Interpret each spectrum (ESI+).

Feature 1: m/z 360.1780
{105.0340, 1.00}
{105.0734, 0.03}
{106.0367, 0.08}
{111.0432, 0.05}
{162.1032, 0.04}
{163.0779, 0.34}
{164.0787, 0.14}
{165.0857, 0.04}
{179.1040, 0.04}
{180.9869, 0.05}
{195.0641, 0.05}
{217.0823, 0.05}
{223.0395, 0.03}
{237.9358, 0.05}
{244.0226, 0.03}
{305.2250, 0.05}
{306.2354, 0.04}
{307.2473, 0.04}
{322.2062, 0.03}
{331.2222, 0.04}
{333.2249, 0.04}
Tentative composition C20H26NO5+. A better scan would help confirm this. It comes off at 3.5 min.
Fragment ions: 105.0340 = C7H5O+; 111.0432 = C6H7O2+; 195.0641 = C10H11O4+

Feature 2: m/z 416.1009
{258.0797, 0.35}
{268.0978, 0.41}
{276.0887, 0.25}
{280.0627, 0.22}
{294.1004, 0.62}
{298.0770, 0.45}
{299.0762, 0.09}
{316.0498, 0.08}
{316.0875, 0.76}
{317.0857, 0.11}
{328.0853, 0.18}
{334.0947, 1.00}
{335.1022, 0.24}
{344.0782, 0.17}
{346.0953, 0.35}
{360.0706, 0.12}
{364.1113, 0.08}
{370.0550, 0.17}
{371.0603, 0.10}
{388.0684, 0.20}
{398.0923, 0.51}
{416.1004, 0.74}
Neutral losses: C2H4 to 388.0684. It comes off at 5.9 min.

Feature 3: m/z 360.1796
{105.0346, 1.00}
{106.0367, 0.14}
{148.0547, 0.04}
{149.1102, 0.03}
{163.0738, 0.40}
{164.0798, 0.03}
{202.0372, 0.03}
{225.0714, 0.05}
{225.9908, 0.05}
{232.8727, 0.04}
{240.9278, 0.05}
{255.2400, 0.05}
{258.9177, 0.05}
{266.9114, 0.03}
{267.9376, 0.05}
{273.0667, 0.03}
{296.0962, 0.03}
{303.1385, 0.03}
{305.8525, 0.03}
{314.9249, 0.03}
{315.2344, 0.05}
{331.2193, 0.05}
The ion is C20H26NO5+. A better scan would help confirm this. It comes off at 3.5 min.

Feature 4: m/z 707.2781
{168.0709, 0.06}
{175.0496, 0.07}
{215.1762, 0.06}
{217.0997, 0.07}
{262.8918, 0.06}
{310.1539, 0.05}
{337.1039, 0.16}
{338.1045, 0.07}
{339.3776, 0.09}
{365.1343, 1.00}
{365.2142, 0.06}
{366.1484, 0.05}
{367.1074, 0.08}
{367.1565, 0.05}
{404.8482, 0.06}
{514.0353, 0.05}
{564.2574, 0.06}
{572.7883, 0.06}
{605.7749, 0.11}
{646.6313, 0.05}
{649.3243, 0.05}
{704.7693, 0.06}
Tentative composition C40H44NaO10+. A better scan would help confirm this. It comes off at 6.1 min.
Fragment ions: 217.0997 = C17H13+; 337.1039 = C18H18NaO5+; 365.1343 = C20H22NaO5+; 365.2142 = C17H33O8+; 367.1074 = C26H16NaO+; 367.1565 = C13H28NaO10+

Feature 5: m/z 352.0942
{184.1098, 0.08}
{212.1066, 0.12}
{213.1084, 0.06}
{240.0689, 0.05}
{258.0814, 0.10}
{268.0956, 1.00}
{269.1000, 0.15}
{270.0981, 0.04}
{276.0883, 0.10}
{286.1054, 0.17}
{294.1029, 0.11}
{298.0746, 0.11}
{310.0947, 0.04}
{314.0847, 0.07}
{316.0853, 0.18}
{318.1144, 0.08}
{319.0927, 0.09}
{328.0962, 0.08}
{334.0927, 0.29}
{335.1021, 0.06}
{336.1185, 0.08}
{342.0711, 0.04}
Likely Coumarin 314, CCOC(=O)c1cc2cc3c4c(c2oc1=O)CCCN4CCC3 (C18H19NO4, [M+K]+). Likely class: Coumarins and derivatives. It comes off at 5.9 min.
Fragment ions: 212.1066 = C14H14NO+; 268.0956 = C16H14NO3+ (*C(=O)c1cc2cc3c4c(c2oc1=O)CCCN4CCC3); 286.1054 = C16H16NO4+ (*OC(=O)c1cc2cc3c4c(c2oc1=O)CCCN4CCC3)
Chance of each structure for C18H19NO4 [M+K]+: Coumarin 314, CCOC(=O)c1cc2cc3c4c(c2oc1=O)CCCN4CCC3: 0.84; something else: 0.16

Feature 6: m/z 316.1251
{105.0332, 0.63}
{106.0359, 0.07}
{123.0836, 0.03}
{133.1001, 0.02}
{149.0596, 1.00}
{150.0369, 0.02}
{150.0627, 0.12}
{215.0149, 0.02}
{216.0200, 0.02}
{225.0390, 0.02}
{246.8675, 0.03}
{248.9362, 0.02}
[M+H]+ of C18H18O5; a weak lead is Diethylene glycol dibenzoate, O=C(OCCOCCOC(=O)c1ccccc1)c1ccccc1 or something close to it. What was isolated is the M+1 isotope of that ion. It comes off at 4.4 min.

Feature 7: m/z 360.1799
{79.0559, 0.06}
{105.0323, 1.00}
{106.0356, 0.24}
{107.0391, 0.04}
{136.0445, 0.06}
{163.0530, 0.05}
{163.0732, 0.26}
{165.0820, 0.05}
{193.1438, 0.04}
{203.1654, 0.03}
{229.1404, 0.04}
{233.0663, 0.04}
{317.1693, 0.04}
Tentative composition C20H26NO5+. This ion alone may not settle the call. It comes off at 7.6 min.
Fragment ions: 105.0323 = C7H5O+; 163.0530 = C13H7+

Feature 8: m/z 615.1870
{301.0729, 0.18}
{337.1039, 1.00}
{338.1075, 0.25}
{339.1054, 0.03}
No confident match or formula. It comes off at 3.3 min.

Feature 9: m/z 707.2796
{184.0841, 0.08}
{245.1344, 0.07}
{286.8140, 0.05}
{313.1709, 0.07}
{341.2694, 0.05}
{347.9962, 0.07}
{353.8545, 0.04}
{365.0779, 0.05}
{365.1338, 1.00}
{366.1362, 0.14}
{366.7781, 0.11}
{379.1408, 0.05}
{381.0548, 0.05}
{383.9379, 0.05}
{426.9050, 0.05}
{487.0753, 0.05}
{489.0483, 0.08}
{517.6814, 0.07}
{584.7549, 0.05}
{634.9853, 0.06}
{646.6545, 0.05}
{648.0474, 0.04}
Tentative composition C40H44NaO10+. It comes off at 5.5 min.
Fragment ions: 245.1344 = C10H22NaO5+; 365.1338 = C20H22NaO5+

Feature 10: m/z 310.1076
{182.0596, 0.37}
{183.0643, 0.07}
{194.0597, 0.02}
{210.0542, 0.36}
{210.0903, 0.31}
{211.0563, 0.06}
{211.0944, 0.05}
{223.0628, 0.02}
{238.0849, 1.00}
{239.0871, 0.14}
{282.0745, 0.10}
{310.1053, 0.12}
Tentative composition C18H16NO4+. It comes off at 3.2 min.
Fragment ions: 182.0596 = C12H8NO+; 210.0542 = C13H8NO2+; 210.0903 = C14H12NO+; 238.0849 = C15H12NO2+ loss of C3H4O2; 282.0745 = C16H12NO4+ loss of C2H4; 310.1053 = C18H16NO4+ (precursor)

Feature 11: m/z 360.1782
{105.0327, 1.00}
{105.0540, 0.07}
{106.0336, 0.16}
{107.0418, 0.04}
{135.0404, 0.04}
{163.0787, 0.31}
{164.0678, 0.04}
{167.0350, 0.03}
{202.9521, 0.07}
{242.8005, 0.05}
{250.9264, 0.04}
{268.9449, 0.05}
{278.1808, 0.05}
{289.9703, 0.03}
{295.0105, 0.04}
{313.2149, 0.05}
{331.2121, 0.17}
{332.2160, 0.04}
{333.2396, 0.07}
The ion is C20H26NO5+. A better scan would help confirm this. It comes off at 2.7 min.
Fragment ions: 105.0327 = C7H5O+; 105.0540 = C4H9O3+

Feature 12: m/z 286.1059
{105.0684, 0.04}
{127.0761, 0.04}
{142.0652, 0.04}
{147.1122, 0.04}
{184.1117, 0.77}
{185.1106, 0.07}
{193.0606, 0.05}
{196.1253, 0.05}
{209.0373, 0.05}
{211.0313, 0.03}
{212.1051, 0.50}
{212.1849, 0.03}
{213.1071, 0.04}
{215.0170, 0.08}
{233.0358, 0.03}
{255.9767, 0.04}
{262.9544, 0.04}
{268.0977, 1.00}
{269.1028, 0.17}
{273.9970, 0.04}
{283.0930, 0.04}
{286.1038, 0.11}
Tentative composition C16H16NO4+. This ion alone may not settle the call. It comes off at 6.0 min.

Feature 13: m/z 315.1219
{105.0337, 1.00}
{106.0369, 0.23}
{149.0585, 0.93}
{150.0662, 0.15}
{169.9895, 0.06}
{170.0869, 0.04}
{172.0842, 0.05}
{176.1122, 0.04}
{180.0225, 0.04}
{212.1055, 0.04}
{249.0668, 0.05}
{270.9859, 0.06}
Tentatively Diethylene glycol dibenzoate, O=C(OCCOCCOC(=O)c1ccccc1)c1ccccc1 (C18H18O5, [M+H]+). Likely class: Benzene and substituted derivatives. A better scan would help confirm this. It comes off at 6.9 min.
Fragment ions: 105.0337 = C7H5O+; 149.0585 = C9H9O2+; 150.0662 = C9H10O2+•
Chance of each structure for C18H18O5 [M+H]+: Diethylene glycol dibenzoate, O=C(OCCOCCOC(=O)c1ccccc1)c1ccccc1: 0.68; something else: 0.32

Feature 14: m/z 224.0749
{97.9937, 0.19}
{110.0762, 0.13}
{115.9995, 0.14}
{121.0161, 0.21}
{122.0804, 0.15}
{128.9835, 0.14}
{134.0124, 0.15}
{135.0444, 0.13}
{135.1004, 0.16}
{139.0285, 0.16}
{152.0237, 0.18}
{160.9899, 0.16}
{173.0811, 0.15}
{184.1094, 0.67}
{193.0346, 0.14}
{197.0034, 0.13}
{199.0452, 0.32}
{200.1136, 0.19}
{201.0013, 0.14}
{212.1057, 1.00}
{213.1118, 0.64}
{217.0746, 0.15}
Fragments with one fitting formula: 122.0804 C4H12NO3+. It comes off at 6.0 min.

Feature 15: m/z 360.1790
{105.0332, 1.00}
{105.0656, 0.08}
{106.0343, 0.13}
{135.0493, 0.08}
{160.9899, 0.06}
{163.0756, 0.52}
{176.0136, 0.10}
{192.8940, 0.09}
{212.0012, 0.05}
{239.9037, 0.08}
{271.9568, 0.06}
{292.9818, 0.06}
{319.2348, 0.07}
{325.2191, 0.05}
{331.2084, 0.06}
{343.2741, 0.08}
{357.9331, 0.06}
[M+NH4]+ of C20H22O5; a weak lead is Di(propylene glycol) dibenzoate, CC(COCC(C)OC(=O)c1ccccc1)OC(=O)c1ccccc1 or something close to it. Likely class: Benzene and substituted derivatives. A better scan would help confirm this. It comes off at 6.8 min.
Fragment ions: 105.0332 = C7H5O+; 163.0756 = C10H11O2+
Chance of each structure for C20H22O5 [M+NH4]+: Di(propylene glycol) dibenzoate, CC(COCC(C)OC(=O)c1ccccc1)OC(=O)c1ccccc1: 0.42; 2-(2-benzoyloxypropoxy)propyl benzoate, CC(COC(=O)c1ccccc1)OCC(C)OC(=O)c1ccccc1: 0.14; 2-(1-benzoyloxypropan-2-yloxy)propyl benzoate, CC(COC(=O)c1ccccc1)OC(C)COC(=O)c1ccccc1: 0.09; 3-(3-benzoyloxypropoxy)propyl benzoate, O=C(OCCCOCCCOC(=O)c1ccccc1)c1ccccc1: 0.07; something else: 0.28

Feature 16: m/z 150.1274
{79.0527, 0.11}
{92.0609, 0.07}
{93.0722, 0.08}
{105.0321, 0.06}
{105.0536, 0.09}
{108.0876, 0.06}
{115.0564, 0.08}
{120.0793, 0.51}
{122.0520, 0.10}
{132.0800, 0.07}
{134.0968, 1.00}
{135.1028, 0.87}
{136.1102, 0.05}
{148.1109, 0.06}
The ion is C10H16N+. A better scan would help confirm this. It comes off at 3.0 min.

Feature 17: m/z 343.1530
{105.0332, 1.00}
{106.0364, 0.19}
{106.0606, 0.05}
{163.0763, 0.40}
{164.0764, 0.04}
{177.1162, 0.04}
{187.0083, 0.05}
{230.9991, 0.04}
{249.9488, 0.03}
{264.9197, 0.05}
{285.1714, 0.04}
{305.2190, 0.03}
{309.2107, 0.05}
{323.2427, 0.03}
[M+H]+ of C20H22O5; a weak lead is Di(propylene glycol) dibenzoate, CC(COCC(C)OC(=O)c1ccccc1)OC(=O)c1ccccc1 or something close to it. A better scan would help confirm this. It comes off at 2.7 min.
Fragment ions: 105.0332 = C7H5O+
Chance of each structure for C20H22O5 [M+H]+: Di(propylene glycol) dibenzoate, CC(COCC(C)OC(=O)c1ccccc1)OC(=O)c1ccccc1: 0.39; 3-(2-benzoyloxypropoxy)propyl benzoate, CC(COCCCOC(=O)c1ccccc1)OC(=O)c1ccccc1: 0.10; 2-(2-benzoyloxypropoxy)propyl benzoate, CC(COC(=O)c1ccccc1)OCC(C)OC(=O)c1ccccc1: 0.07; something else: 0.44

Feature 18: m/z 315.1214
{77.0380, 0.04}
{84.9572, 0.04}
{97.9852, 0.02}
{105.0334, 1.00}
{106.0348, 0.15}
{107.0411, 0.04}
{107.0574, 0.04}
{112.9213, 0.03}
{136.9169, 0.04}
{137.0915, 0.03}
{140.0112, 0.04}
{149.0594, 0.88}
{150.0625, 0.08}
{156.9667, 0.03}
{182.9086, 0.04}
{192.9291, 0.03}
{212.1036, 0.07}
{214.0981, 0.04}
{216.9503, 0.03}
Tentatively Diethylene glycol dibenzoate, O=C(OCCOCCOC(=O)c1ccccc1)c1ccccc1 (C18H18O5, [M+H]+). Likely class: Benzene and substituted derivatives. A better scan would help confirm this. It comes off at 5.8 min.
Fragment ions: 105.0334 = C7H5O+; 149.0594 = C9H9O2+
Chance of each structure for C18H18O5 [M+H]+: Diethylene glycol dibenzoate, O=C(OCCOCCOC(=O)c1ccccc1)c1ccccc1: 0.68; something else: 0.32

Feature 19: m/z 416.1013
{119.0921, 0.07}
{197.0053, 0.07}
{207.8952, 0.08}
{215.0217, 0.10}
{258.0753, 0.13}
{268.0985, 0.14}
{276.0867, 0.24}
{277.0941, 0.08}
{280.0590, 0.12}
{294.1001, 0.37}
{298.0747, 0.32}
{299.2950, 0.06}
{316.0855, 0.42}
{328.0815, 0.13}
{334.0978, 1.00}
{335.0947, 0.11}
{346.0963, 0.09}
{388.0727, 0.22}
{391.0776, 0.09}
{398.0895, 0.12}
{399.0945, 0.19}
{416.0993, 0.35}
Neutral losses: H2O to 398.0895. It comes off at 6.0 min.

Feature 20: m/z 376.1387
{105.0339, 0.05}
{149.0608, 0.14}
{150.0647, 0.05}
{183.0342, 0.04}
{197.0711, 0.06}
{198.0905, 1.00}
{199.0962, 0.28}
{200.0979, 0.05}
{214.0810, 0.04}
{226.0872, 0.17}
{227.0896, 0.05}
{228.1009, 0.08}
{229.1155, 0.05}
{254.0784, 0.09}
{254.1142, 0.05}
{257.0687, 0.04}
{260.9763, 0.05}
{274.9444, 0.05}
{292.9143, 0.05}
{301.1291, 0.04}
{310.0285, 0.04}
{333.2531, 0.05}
Tentative composition C19H22NO7+. It comes off at 3.3 min.
Fragment ions: 105.0339 = C7H5O+; 198.0905 = C13H12NO+; 228.1009 = C14H14NO2+

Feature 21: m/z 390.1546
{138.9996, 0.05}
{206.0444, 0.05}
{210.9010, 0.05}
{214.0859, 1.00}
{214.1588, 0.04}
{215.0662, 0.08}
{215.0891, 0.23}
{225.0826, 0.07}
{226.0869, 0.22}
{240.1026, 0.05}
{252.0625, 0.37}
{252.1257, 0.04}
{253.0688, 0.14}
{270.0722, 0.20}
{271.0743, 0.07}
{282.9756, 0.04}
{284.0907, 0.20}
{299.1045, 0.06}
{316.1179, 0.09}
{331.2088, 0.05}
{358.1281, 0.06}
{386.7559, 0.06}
Likely formula C20H23NO7 ([M+H]+, ion C20H24NO7+). It comes off at 3.5 min.
Fragment ions: 206.0444 = C10H8NO4+; 214.0859 = C13H12NO2+; 214.1588 = C15H20N+; 252.0625 = C12H12O6+•; 270.0722 = C12H14O7+•; 284.0907 = C16H14NO4+; 316.1179 = C17H18NO5+ loss of C3H6O2; 358.1281 = C19H20NO6+ loss of CH4O

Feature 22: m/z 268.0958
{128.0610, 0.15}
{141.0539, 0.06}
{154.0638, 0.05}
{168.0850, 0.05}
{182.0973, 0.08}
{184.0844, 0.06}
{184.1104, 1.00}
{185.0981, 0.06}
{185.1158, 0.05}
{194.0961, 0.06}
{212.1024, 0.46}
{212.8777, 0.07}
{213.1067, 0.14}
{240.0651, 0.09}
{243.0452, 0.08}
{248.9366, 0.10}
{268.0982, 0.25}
Tentative composition C16H14NO3+. A better scan would help confirm this. It comes off at 5.5 min.

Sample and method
Acquired on: maXis
Study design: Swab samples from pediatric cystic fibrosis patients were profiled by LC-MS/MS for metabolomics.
Method: maXis LC-MS/MS
Run type: pooled QC
Title: Pediatric CF samples
Repository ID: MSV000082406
